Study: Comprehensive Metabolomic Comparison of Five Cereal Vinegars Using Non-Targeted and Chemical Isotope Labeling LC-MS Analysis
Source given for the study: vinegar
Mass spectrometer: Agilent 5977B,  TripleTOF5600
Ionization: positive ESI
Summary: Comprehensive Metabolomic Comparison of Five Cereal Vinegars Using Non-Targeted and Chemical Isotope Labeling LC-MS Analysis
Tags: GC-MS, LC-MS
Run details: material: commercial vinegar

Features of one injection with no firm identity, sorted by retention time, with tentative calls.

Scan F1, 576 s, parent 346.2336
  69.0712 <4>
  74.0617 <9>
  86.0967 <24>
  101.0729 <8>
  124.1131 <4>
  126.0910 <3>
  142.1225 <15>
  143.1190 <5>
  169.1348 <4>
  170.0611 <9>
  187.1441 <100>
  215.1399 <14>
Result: Tentatively Thr-Ile-Leu, CCC(C)C(NC(=O)C(N)C(C)O)C(=O)NC(CC(C)C)C(=O)O or a related isomer (C16H31N3O5, [M+H]+). Class: Polypeptides.
Structure candidates for C16H31N3O5 [M+H]+, most likely first: Thr-Ile-Leu, CCC(C)C(NC(=O)C(N)C(C)O)C(=O)NC(CC(C)C)C(=O)O: 0.05; Thr-Ile-Ile, CCC(C)C(NC(=O)C(NC(=O)C(N)C(C)O)C(C)CC)C(=O)O: 0.05; Thr-Leu-Leu, CC(C)CC(NC(=O)C(CC(C)C)NC(=O)C(N)C(C)O)C(=O)O: 0.05; Thr-Leu-Ile, CCC(C)C(NC(=O)C(CC(C)C)NC(=O)C(N)C(C)O)C(=O)O: 0.04; not listed: 0.81
Peak assignments: 86.0967 C5H12N+; 142.1225 C8H16NO+; 143.1190 C7H15N2O+; 170.0611 C11H8NO+; 187.1441 C9H19N2O2+; 215.1399 C10H19N2O3+

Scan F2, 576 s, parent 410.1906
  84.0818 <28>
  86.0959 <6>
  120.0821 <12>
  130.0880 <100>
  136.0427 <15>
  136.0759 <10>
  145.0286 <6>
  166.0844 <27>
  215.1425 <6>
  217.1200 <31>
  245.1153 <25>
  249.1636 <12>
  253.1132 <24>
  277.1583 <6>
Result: C19H28N3O7+; most likely C19H27N3O7 as [M+H]+. No structure assigned.

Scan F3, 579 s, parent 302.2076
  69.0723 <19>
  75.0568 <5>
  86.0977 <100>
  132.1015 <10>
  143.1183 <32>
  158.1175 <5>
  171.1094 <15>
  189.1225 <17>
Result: Ion formula C14H28N3O4+; adduct and structure open. This scan alone may not settle the call.

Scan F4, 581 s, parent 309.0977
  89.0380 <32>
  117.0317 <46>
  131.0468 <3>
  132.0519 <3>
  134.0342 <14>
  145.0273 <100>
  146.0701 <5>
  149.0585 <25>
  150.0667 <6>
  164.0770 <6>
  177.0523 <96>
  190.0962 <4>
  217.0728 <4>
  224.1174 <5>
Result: Ion formula C15H17O7+; adduct and structure open. This scan alone may not settle the call.

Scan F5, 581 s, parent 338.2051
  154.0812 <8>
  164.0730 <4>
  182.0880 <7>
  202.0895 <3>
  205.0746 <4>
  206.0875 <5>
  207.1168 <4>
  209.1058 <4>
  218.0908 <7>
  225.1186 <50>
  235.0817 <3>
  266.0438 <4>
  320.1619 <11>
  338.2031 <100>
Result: Ion formula C15H29N3NaO4+; adduct and structure open. Another ion of the same compound would help confirm this.

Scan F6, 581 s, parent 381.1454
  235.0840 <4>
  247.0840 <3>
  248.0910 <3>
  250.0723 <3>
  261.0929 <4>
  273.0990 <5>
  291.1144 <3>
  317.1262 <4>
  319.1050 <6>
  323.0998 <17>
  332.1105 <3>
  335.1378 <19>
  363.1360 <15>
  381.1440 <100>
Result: Tentative composition C21H21N2O5+.
Peak assignments: 235.0840 C12H13NO4+•; 247.0840 C13H13NO4+•; 248.0910 C13H14NO4+; 250.0723 C12H12NO5+; 261.0929 C18H13O2+; 273.0990 C15H15NO4+•; 291.1144 C18H15N2O2+ (loss of C3H6O3); 335.1378 C20H19N2O3+ (loss of CH2O2); 363.1360 C21H19N2O4+ (loss of H2O); 381.1440 C21H21N2O5+ (precursor)

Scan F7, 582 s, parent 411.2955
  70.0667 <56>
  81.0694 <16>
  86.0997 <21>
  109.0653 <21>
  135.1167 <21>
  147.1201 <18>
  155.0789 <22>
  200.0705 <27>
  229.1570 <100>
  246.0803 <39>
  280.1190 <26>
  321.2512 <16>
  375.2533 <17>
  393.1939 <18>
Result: Small ions: 135.1167 C10H15+, 81.0694 C6H9+.

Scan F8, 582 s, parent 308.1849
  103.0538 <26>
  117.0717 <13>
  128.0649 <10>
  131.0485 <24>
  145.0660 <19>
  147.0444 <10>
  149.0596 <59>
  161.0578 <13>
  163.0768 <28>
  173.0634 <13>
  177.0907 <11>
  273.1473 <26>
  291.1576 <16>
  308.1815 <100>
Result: Neutral losses: NH3 to 291.1576, H2O + NH3 to 273.1473. Small ions: 103.0538 C8H7+.

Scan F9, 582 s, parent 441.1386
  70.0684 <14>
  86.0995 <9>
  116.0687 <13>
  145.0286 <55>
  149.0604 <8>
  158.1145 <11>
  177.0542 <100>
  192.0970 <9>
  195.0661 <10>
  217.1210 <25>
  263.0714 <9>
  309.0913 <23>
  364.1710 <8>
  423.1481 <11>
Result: C20H25O11+; most likely C20H24O11 as [M+H]+. No structure assigned.
Peak assignments: 145.0286 C9H5O2+; 149.0604 C9H9O2+; 177.0542 C10H9O3+; 195.0661 C10H11O4+; 217.1210 C14H17O2+; 263.0714 C17H11O3+

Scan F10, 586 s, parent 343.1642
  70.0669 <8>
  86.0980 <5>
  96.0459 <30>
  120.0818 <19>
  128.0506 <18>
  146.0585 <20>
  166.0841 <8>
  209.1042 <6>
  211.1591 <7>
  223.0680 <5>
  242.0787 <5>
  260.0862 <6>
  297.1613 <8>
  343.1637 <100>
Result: Ion formula C19H23N2O4+; adduct and structure open. This scan alone may not settle the call.

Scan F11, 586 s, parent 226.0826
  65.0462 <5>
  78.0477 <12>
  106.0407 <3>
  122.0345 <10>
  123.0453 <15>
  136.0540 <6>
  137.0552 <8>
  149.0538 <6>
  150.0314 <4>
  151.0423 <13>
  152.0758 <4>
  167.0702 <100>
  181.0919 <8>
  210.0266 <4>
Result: Formula candidates: C9H12N3O4+ 0.76. If right, neutral C9H11N3O4, [M+H]+. Assuming C9H12N3O4+: assigned ions: 137.0552 C3H9N2O4+, 123.0453 C7H7O2+, 122.0345 C5H4N3O+.

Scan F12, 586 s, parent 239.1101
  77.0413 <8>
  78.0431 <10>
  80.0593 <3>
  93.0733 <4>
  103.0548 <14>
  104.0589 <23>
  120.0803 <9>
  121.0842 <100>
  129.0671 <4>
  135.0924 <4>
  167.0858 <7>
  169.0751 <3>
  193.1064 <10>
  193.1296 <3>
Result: Ion formula C12H16NO4+; adduct and structure open. What was isolated is the M+1 isotope of that ion.

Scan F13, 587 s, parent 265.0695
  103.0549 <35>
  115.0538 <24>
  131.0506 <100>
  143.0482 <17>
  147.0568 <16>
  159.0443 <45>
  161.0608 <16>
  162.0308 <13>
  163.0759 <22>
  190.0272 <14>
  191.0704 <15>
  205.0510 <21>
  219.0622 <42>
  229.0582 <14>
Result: C13H13O6+; most likely C13H12O6 as [M+H]+. No structure assigned.
Peak assignments: 103.0549 C8H7+; 115.0538 C9H7+; 143.0482 C10H7O+; 159.0443 C10H7O2+; 161.0608 C10H9O2+; 162.0308 C9H6O3+•; 163.0759 C10H11O2+; 190.0272 C10H6O4+•; 191.0704 C11H11O3+ (loss of C2H2O3); 205.0510 C11H9O4+ (loss of C2H4O2)

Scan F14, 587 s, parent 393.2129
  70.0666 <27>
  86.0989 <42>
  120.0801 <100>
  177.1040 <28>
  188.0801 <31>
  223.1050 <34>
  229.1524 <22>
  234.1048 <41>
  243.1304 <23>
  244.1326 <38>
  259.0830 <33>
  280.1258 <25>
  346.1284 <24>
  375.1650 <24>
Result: C19H29N4O5+; most likely C19H28N4O5 as [M+H]+. No structure assigned. This scan alone may not settle the call.
Peak assignments: 120.0801 C8H10N+; 223.1050 C6H15N4O5+; 234.1048 C17H14O+•; 244.1326 C15H18NO2+; 259.0830 C14H13NO4+•

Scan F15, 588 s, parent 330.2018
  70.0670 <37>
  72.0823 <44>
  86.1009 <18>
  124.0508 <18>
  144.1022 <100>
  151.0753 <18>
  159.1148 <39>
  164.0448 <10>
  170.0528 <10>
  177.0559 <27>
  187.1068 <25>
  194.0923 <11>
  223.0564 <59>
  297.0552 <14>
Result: C15H28N3O5+; most likely C15H27N3O5 as [M+H]+. No structure assigned.

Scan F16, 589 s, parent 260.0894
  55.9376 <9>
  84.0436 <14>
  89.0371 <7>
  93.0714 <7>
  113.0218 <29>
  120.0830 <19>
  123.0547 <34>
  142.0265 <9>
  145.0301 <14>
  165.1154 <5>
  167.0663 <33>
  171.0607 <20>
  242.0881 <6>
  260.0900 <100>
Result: Tentative composition C12H15NNaO4+.

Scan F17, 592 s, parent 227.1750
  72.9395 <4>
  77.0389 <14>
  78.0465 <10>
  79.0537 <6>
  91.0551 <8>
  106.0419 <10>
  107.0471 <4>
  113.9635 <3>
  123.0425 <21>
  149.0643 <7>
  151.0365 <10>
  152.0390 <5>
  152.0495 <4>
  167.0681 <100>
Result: Unknown.

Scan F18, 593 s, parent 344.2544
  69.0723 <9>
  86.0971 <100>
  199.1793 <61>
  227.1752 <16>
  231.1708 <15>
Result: Tentatively Leu-Ile-Val, CCC(C)C(NC(=O)C(N)CC(C)C)C(=O)NC(C(=O)O)C(C)C or a related isomer (C17H33N3O4, [M+H]+).
Structure candidates for C17H33N3O4 [M+H]+, most likely first: Ile-Ile-Val, CCC(C)C(N)C(=O)NC(C(=O)NC(C(=O)O)C(C)C)C(C)CC: 0.18; Leu-Ile-Val, CCC(C)C(NC(=O)C(N)CC(C)C)C(=O)NC(C(=O)O)C(C)C: 0.07; Ile-Leu-Val, CCC(C)C(N)C(=O)NC(CC(C)C)C(=O)NC(C(=O)O)C(C)C: 0.07; Leu-Leu-Val, CC(C)CC(N)C(=O)NC(CC(C)C)C(=O)NC(C(=O)O)C(C)C: 0.05; not listed: 0.63
Peak assignments: 86.0971 C5H12N+; 199.1793 C11H23N2O+; 227.1752 C12H23N2O2+; 231.1708 C11H23N2O3+

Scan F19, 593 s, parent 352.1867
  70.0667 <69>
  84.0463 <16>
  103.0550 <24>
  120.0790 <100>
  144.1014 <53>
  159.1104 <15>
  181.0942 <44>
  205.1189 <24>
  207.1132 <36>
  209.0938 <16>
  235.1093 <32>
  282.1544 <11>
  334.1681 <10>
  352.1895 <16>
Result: Tentative composition C17H26N3O5+.
Structure candidates for C17H25N3O5 [M+H]+, most likely first: Phe-Ser-Val, CC(C)C(NC(=O)C(CO)NC(=O)C(N)Cc1ccccc1)C(=O)O: 0.20; Ser-Phe-Val, CC(C)C(NC(=O)C(Cc1ccccc1)NC(=O)C(N)CO)C(=O)O: 0.16; CC(C)C(NC(=O)C(Cc1ccccc1)NC(=O)C(O)CN)C(=O)O: 0.06; not listed: 0.58
Peak assignments: 103.0550 C8H7+; 144.1014 C7H14NO2+; 205.1189 C8H17N2O4+; 207.1132 C11H15N2O2+; 235.1093 C12H15N2O3+; 352.1895 C17H26N3O5+ (precursor)

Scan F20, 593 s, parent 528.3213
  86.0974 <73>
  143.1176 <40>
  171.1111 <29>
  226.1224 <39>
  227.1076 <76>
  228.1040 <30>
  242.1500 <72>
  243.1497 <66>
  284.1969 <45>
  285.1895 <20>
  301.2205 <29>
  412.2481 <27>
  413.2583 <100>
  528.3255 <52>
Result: C24H43N6O7+; most likely C24H42N6O7 as [M+H]+. No structure assigned. Class: Carboxylic acids and derivatives. What was isolated is the M+1 isotope of that ion.

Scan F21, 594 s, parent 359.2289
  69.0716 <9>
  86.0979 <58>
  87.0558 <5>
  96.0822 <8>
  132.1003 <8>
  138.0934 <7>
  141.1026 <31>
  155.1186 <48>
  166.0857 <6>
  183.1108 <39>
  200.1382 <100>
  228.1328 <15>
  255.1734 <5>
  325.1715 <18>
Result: Tentatively Asn-Leu-Ile, CCC(C)C(NC(=O)C(CC(C)C)NC(=O)C(N)CC(N)=O)C(=O)O or a related isomer (C16H30N4O5, [M+H]+). Class: Polypeptides.
Peak assignments: 87.0558 C3H7N2O+; 141.1026 C7H13N2O+; 155.1186 C8H15N2O+; 166.0857 C9H12NO2+; 200.1382 C9H18N3O2+; 228.1328 C10H18N3O3+

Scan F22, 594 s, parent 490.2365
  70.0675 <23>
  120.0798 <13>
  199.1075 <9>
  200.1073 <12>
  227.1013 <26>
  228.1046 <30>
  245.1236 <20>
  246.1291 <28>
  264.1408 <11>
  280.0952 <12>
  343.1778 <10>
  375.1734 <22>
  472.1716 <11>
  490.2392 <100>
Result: C24H33N4O7+; most likely C24H32N4O7 as [M+H]+. No structure assigned. What was isolated is the M+1 isotope of that ion.

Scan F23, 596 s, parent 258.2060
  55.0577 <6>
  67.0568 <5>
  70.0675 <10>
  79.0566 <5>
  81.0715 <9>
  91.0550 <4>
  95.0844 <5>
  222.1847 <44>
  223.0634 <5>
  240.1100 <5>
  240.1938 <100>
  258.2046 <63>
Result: Ion formula C14H28NO3+; adduct and structure open. This scan alone may not settle the call.

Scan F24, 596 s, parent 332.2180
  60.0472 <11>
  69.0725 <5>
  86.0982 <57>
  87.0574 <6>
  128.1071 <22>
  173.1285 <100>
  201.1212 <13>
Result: C15H30N3O5+; most likely C15H29N3O5 as [M+H]+. No structure assigned. This scan alone may not settle the call.
Structure candidates for C15H29N3O5 [M+H]+, most likely first: Ile-Ser-Ile, CCC(C)C(N)C(=O)NC(CO)C(=O)NC(C(=O)O)C(C)CC: 0.10; Leu-Ser-Leu, CC(C)CC(N)C(=O)NC(CO)C(=O)NC(CC(C)C)C(=O)O: 0.05; Ile-Ser-Leu, CCC(C)C(N)C(=O)NC(CO)C(=O)NC(CC(C)C)C(=O)O: 0.04; Leu-Ser-Ile, CCC(C)C(NC(=O)C(CO)NC(=O)C(N)CC(C)C)C(=O)O: 0.04; not listed: 0.77
Peak assignments: 128.1071 C7H14NO+; 173.1285 C8H17N2O2+

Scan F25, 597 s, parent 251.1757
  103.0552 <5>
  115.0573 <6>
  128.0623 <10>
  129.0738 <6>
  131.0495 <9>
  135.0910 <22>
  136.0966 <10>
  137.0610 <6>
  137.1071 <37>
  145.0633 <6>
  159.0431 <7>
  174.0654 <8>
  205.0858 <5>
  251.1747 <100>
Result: Small ions: 137.1071 C8H13N2+, 103.0552 C8H7+. Formula candidates: C14H23N2O2+ 0.21.

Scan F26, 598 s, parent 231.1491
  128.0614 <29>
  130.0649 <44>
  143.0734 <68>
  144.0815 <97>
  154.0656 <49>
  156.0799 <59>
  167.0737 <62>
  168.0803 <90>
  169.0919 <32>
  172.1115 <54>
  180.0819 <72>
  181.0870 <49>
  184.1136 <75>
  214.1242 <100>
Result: Tentative composition C14H19N2O+. This scan alone may not settle the call.
Peak assignments: 128.0614 C10H8+•; 130.0649 C9H8N+; 143.0734 C10H9N+•; 144.0815 C10H10N+ (loss of C4H9NO); 154.0656 C11H8N+ (loss of C3H11NO); 156.0799 C11H10N+ (loss of C3H9NO); 167.0737 C12H9N+•; 168.0803 C12H10N+ (loss of C2H9NO); 172.1115 C12H14N+ (loss of C2H5NO); 214.1242 C14H16NO+ (loss of NH3)

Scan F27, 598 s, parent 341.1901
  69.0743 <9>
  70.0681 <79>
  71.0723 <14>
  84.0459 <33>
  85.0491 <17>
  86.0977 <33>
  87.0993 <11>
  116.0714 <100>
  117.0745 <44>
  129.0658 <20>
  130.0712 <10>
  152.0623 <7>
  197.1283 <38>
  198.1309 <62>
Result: Tentative composition C16H26N3O5+. What was isolated is the M+1 isotope of that ion.

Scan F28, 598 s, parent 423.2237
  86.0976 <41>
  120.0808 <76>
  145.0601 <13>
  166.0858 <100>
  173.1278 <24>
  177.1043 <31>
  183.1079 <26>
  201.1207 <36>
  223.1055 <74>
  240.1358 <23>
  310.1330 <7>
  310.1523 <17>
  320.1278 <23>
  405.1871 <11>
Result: Tentative composition C20H31N4O6+. Class: Polypeptides.
Peak assignments: 86.0976 C5H12N+; 120.0808 C8H10N+; 145.0601 C5H9N2O3+; 166.0858 C9H12NO2+; 173.1278 C8H17N2O2+; 183.1079 C4H15N4O4+; 310.1523 C15H22N2O5+•; 405.1871 C20H27N3O6+•

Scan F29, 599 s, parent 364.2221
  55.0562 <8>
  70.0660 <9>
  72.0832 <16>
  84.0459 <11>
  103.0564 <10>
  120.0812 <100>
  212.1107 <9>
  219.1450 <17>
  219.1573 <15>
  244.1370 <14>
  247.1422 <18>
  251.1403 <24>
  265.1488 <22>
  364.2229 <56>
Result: C19H30N3O4+; most likely C19H29N3O4 as [M+H]+. No structure assigned.
Structure candidates for C19H29N3O4 [M+H]+, most likely first: Phe-Val-Val, CC(C)C(NC(=O)C(NC(=O)C(N)Cc1ccccc1)C(C)C)C(=O)O: 0.20; Val-Phe-Val, CC(C)C(N)C(=O)NC(Cc1ccccc1)C(=O)NC(C(=O)O)C(C)C: 0.15; not listed: 0.65
Peak assignments: 70.0660 C4H8N+; 120.0812 C8H10N+; 251.1403 C13H19N2O3+; 364.2229 C19H30N3O4+ (precursor)
